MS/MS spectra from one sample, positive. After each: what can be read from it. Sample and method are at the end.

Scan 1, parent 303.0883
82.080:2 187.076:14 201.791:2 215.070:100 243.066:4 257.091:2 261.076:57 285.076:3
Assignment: Formula: undetermined. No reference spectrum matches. Observed at 29.7 min.

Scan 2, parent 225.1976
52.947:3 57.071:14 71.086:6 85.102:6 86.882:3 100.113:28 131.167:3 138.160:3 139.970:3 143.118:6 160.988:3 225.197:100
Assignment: Fragments with one fitting formula: 100.113 C6H14N+, 85.102 C6H13+, 71.086 C5H11+, 57.071 C4H9+. Formula: undetermined. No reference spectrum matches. Observed at 29.7 min.

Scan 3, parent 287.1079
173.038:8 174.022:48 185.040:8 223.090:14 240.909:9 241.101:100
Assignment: Formula: undetermined. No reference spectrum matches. Observed at 29.7 min.

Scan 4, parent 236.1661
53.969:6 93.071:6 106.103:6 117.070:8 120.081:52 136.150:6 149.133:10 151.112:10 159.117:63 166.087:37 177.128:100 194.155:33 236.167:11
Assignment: Fragments with one fitting formula: 93.071 C7H9+. Formula: undetermined. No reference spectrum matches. Observed at 29.7 min.

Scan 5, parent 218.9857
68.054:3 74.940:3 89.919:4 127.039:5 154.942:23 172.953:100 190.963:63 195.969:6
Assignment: Reads as inorganic or metal-containing ion. Observed at 29.7 min.

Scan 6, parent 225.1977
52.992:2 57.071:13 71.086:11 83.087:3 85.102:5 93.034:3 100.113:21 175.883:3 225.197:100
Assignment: Fragments with one fitting formula: 100.113 C6H14N+, 85.102 C6H13+, 83.087 C6H11+, 71.086 C5H11+, 57.071 C4H9+. Formula: undetermined. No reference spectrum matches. Observed at 29.7 min.

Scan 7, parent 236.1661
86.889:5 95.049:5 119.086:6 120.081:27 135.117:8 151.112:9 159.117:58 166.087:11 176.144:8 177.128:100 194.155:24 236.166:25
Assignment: Fragments with one fitting formula: 119.086 C9H11+. Formula: undetermined. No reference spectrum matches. Observed at 29.7 min.

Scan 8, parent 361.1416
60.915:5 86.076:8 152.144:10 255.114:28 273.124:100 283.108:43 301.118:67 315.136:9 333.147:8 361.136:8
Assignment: Formula: undetermined. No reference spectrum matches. Observed at 29.7 min.

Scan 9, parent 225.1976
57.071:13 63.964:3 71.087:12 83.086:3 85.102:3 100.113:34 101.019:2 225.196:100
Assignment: Fragments with one fitting formula: 100.113 C6H14N+, 85.102 C6H13+, 83.086 C6H11+, 71.087 C5H11+, 57.071 C4H9+. Formula: undetermined. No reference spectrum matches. Observed at 29.7 min.

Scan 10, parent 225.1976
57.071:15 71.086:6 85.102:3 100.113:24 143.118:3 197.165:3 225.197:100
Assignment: Fragments with one fitting formula: 100.113 C6H14N+, 85.102 C6H13+, 71.086 C5H11+, 57.071 C4H9+. Formula: undetermined. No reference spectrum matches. Observed at 29.8 min.

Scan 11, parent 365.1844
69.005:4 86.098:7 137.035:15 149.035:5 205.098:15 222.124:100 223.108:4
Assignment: Fragments with one fitting formula: 86.098 C5H12N+. Formula: undetermined. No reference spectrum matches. Observed at 29.8 min.

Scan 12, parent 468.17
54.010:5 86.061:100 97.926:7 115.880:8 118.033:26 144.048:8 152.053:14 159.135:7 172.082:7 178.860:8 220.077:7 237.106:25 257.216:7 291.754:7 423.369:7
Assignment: Fragments with one fitting formula: 86.061 C4H8NO+. Formula: undetermined. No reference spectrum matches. Observed at 29.8 min.

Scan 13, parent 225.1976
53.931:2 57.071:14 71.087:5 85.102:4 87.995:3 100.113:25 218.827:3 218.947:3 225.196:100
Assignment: Fragments with one fitting formula: 100.113 C6H14N+, 85.102 C6H13+, 71.087 C5H11+, 57.071 C4H9+. Formula: undetermined. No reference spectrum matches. Observed at 29.8 min.

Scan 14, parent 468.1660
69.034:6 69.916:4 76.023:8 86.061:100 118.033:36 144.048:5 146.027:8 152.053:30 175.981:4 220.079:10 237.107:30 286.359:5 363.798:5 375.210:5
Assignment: Fragments with one fitting formula: 86.061 C4H8NO+. Formula: undetermined. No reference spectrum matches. Observed at 29.8 min.

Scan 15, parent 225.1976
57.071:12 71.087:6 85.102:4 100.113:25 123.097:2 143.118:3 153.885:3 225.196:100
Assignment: Fragments with one fitting formula: 100.113 C6H14N+, 85.102 C6H13+, 71.087 C5H11+, 57.071 C4H9+. Formula: undetermined. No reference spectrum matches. Observed at 29.8 min.

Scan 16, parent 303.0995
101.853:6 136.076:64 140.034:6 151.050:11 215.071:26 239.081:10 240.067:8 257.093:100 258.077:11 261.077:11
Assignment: Formula: undetermined. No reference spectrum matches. Observed at 29.8 min.

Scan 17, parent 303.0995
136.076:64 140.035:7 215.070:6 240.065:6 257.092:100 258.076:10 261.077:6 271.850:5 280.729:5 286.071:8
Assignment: Formula: undetermined. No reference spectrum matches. Observed at 29.8 min.

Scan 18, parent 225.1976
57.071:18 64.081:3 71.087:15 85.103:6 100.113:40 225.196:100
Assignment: Fragments with one fitting formula: 100.113 C6H14N+, 85.103 C6H13+, 71.087 C5H11+, 57.071 C4H9+. Formula: undetermined. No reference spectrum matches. Observed at 29.8 min.

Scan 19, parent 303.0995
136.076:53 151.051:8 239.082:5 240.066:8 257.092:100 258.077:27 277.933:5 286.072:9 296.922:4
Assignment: Formula: undetermined. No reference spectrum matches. Observed at 29.9 min.

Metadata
Source: Streptomyces coelicolor
Mass spectrometer: Diones UltiMate 3000
Preparation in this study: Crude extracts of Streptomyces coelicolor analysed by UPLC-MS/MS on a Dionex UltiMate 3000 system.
Data set: Streptomyces data August 2019
